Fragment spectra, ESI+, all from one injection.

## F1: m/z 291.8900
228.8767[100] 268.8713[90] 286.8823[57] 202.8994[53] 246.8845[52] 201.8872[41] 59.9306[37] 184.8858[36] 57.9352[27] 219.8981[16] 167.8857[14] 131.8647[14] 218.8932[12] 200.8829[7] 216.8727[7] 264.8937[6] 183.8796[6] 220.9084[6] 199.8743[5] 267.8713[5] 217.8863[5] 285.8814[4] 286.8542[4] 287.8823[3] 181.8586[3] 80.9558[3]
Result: Likely inorganic or metal-containing ion. Confidence 0.80. RT = 712 s

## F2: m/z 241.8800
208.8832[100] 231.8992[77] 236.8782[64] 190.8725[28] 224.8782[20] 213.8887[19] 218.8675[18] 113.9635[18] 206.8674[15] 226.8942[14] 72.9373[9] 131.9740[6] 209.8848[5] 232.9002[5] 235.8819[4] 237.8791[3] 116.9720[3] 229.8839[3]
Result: Likely inorganic or metal-containing ion. Confidence 0.80. RT = 712 s

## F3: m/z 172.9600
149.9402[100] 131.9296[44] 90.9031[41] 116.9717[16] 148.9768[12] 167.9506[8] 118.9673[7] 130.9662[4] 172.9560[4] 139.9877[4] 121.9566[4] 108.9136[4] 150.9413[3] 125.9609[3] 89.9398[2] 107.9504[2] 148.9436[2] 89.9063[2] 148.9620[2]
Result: Likely inorganic or metal-containing ion. Confidence 0.80. RT = 712 s

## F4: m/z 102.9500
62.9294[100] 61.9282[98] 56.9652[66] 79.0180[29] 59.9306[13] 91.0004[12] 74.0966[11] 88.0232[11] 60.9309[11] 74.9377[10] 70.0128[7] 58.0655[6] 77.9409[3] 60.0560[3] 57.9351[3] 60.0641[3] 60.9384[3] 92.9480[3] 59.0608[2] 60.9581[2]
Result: Likely inorganic or metal-containing ion. Confidence 0.80. RT = 712 s

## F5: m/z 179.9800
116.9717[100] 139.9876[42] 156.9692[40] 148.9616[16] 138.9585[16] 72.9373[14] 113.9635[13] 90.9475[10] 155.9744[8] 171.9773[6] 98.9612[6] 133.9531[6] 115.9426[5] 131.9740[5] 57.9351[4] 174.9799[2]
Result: Likely inorganic or metal-containing ion. Confidence 0.80. RT = 713 s

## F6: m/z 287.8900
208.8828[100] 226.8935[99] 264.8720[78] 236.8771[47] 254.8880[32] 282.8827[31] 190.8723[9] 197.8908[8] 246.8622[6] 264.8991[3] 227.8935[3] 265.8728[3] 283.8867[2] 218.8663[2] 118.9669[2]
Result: Likely inorganic or metal-containing ion. Confidence 0.80. RT = 713 s

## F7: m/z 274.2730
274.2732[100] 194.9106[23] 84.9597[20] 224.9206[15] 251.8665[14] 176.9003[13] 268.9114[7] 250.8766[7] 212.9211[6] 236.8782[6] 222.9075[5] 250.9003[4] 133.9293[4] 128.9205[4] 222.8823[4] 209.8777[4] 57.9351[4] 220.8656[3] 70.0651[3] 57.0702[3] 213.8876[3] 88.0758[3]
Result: Ion formula C16H36NO2+; adduct and structure open. This scan alone may not settle the call. RT = 712 s

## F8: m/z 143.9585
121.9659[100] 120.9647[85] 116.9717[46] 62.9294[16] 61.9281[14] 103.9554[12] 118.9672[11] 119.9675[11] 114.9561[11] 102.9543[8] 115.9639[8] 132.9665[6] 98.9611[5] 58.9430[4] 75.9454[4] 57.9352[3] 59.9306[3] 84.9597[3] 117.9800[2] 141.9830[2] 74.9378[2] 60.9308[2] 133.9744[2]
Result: Likely inorganic or metal-containing ion. Confidence 0.80. RT = 712 s

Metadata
Species: Mus musculus
Mass spectrometer: Q Exactive
Preparation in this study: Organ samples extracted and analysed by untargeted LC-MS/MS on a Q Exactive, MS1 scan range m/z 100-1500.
Material: trachea
Sex: female
Data set: ABX 3D Mouse Plates 22-28
Keywords: 3DMouse
Accession: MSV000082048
